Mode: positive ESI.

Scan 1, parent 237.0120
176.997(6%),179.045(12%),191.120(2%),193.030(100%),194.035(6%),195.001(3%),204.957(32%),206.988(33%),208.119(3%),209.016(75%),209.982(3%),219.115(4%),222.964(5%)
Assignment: Reads as inorganic or metal-containing ion. This scan alone may not settle the call. Elutes at 786 s.

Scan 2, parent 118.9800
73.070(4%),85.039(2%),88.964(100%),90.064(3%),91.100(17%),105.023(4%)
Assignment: Reads as inorganic or metal-containing ion. This scan alone may not settle the call. Elutes at 786 s.

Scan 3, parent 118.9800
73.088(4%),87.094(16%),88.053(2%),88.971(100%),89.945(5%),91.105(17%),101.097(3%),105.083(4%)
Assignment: Reads as inorganic or metal-containing ion. This scan alone may not settle the call. Elutes at 788 s.

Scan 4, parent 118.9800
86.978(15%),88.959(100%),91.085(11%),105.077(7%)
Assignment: Reads as inorganic or metal-containing ion. Elutes at 788 s.

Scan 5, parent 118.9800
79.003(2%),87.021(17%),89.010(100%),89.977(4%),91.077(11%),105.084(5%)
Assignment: Reads as inorganic or metal-containing ion. This scan alone may not settle the call. Elutes at 789 s.

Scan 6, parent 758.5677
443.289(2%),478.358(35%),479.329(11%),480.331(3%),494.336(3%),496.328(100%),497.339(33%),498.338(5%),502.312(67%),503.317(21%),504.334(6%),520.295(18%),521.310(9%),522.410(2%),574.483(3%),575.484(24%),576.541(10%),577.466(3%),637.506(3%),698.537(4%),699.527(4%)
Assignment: Best ion formula, uncertain: C42H81NO8P+. This scan alone may not settle the call. Elutes at 790 s.

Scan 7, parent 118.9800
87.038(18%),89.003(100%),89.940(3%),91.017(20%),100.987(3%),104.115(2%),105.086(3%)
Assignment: Reads as inorganic or metal-containing ion. This scan alone may not settle the call. Elutes at 790 s.

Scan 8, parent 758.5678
422.385(3%),478.418(37%),479.402(11%),494.395(2%),496.409(100%) <C26H59NO5P+>,497.401(30%),498.439(5%),502.395(73%),503.388(21%) <C28H56O5P+>,504.404(6%) <C31H54NO4+>,520.350(19%),521.358(6%) <C27H54O7P+>,522.379(3%),574.548(3%),575.554(23%) <C35H76O3P+>,576.582(12%),577.525(2%),637.543(2%),698.634(4%),699.616(4%)
Assignment: A weak lead: PC 34:2, C42H80NO8P, [M+H]+. This scan alone may not settle the call. Elutes at 792 s.

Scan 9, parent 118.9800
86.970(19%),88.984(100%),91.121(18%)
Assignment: Reads as inorganic or metal-containing ion. This scan alone may not settle the call. Elutes at 792 s.

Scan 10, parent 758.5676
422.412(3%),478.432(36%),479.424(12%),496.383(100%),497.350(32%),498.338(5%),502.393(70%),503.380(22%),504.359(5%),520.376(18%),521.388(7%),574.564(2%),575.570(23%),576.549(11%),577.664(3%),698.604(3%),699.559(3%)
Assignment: Best ion formula, uncertain: C42H81NO8P+. This scan alone may not settle the call. Elutes at 792 s.

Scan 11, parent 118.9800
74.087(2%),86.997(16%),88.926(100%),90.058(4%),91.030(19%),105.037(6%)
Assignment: Reads as inorganic or metal-containing ion. This scan alone may not settle the call. Elutes at 793 s.

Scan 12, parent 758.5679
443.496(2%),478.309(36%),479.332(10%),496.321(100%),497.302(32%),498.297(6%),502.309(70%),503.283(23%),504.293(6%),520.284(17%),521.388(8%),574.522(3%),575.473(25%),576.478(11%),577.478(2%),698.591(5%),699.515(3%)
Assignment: Best ion formula, uncertain: C42H81NO8P+. This scan alone may not settle the call. Elutes at 793 s.

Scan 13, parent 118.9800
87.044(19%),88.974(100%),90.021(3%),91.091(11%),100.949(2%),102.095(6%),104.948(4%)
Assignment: Reads as inorganic or metal-containing ion. This scan alone may not settle the call. Elutes at 794 s.

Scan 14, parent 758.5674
422.321(3%),443.345(2%),478.372(36%),479.371(10%) <C29H51O5+>,496.357(100%) <C28H51NO4P+>,497.343(31%),498.322(5%) <C23H49NO8P+>,502.341(65%),503.339(21%),504.331(5%),520.359(18%),521.348(6%),522.377(3%),574.513(3%),575.538(24%) <C38H71O3+>,576.543(9%),637.454(2%),698.560(3%),699.545(2%)
Assignment: Best ion formula, uncertain: C42H81NO8P+. This scan alone may not settle the call. Elutes at 794 s.

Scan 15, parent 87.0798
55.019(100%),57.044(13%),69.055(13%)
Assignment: Best ion formula, uncertain: C5H11O+. This scan alone may not settle the call. Some main peaks are unassigned, so the spectrum may be mixed. Elutes at 795 s.

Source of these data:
Organism: Homo sapiens
Instrument: LTQ Orbitrap Velos (Thermo Scientific)
Study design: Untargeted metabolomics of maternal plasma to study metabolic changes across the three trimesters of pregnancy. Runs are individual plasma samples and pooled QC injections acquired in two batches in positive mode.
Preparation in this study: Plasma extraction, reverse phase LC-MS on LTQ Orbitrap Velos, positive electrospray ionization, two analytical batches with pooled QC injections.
Material: maternal plasma
Title: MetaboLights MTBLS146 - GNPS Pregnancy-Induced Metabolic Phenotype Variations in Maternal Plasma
